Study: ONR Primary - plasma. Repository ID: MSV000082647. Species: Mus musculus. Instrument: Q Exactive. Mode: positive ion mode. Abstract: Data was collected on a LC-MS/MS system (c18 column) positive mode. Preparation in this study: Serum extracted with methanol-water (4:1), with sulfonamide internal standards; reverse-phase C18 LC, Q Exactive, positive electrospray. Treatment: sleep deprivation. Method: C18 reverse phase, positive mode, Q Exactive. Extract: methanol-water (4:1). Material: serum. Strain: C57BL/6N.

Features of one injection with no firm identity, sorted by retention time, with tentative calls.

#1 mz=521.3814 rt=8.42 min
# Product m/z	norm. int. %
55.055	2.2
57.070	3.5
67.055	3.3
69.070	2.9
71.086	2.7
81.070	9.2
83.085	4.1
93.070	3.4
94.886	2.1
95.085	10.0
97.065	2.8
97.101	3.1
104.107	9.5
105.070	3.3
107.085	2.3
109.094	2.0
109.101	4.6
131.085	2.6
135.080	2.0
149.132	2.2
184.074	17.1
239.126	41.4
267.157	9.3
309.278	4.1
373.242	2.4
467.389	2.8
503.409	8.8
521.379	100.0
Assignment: Small ions: 149.132 C11H17+, 131.085 C10H11+, 109.101 C8H13+, 107.085 C8H11+, 105.070 C8H9+, 104.107 C5H14NO+, 97.101 C7H13+, 97.065 C6H9O+, 95.085 C7H11+, 93.070 C7H9+, 83.085 C6H11+, 81.070 C6H9+, 71.086 C5H11+, 69.070 C5H9+, 67.055 C5H7+, 57.070 C4H9+, 55.055 C4H7+. Often a marker: 104.107 (choline); isomers are possible.

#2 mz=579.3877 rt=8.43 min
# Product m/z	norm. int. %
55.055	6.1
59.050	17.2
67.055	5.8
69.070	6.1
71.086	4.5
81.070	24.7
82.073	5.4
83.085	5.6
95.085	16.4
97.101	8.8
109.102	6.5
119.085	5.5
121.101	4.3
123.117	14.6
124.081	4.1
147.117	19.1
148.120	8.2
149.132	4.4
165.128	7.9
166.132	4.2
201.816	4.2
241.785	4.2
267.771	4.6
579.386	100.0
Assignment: Best ion formula, uncertain: C31H56NaO8+.
Peak formulas, by exact mass: 579.386 precursor; 165.128 C11H17O+; 149.132 C11H17+; 147.117 C11H15+; 123.117 C9H15+; 121.101 C9H13+; 119.085 C9H11+; 109.102 C8H13+; 97.101 C7H13+; 95.085 C7H11+; 83.085 C6H11+; 81.070 C6H9+; 71.086 C5H11+; 69.070 C5H9+; 67.055 C5H7+; 59.050 C3H7O+; 55.055 C4H7+

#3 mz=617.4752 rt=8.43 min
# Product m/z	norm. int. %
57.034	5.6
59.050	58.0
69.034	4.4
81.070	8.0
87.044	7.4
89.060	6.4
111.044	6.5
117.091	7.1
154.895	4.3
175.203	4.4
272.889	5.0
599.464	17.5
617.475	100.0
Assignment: Mass differences fit H2O to 599.464. Tentative formulas, best first: C36H66NaO6+ 0.68. The first would be C36H66O6 as [M+Na]+. If C36H66NaO6+: fragment formulas: 599.464 C36H64NaO5+, 117.091 C6H13O2+, 111.044 C6H7O2+, 87.044 C4H7O2+, 81.070 C6H9+, 69.034 C4H5O+, 59.050 C3H7O+, 57.034 C3H5O+.
